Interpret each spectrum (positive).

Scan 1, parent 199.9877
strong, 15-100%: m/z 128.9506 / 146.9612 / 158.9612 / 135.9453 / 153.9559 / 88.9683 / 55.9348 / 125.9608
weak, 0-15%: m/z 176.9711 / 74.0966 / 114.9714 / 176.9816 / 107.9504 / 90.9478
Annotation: Likely inorganic or metal-containing ion. RT 1.2 min.

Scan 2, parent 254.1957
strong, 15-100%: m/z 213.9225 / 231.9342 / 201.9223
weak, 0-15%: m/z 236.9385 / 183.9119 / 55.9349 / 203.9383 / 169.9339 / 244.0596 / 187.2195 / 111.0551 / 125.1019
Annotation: Ion formula probably C11H28NO5+. This scan alone may not settle the call. Much of the strong signal is not assigned to this ion. RT 1.2 min.

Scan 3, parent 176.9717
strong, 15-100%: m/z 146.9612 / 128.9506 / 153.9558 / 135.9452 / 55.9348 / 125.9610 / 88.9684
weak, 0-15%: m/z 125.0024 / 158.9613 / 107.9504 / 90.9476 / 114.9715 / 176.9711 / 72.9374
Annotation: Likely inorganic or metal-containing ion. RT 1.2 min.

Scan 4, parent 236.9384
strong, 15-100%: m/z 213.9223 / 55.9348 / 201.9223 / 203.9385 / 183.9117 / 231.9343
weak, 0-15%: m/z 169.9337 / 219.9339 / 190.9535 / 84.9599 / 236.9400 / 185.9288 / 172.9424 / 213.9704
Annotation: Likely inorganic or metal-containing ion. RT 1.1 min.

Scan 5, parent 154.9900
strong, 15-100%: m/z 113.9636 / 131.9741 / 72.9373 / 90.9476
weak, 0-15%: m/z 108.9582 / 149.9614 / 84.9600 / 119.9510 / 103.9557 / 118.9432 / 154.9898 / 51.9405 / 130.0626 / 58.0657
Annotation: Likely inorganic or metal-containing ion. RT 1.2 min.

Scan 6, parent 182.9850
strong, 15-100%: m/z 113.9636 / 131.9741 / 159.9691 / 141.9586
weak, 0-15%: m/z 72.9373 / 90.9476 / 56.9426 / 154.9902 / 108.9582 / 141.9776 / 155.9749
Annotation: Likely inorganic or metal-containing ion. RT 1.2 min.

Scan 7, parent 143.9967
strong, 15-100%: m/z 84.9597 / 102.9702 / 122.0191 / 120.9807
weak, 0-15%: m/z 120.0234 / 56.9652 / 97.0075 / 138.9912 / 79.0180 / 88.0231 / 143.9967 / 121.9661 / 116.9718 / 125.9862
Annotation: Likely inorganic or metal-containing ion. RT 1.2 min.

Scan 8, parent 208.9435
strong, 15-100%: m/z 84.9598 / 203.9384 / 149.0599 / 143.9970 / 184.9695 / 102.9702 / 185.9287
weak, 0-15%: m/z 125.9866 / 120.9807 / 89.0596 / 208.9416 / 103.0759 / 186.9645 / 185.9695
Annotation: Likely inorganic or metal-containing ion. RT 1.2 min.

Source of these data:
Sample origin: Homo sapiens
MS platform: Q Exactive
Extract: 80% ethanol
Method: Kinetex 1.3 um C18
Dose: dilution factor 5
Material: serum (NIST SRM 1950)
Dataset: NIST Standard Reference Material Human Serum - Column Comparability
Keywords: GNPS, NIST, Serum, Chromatography
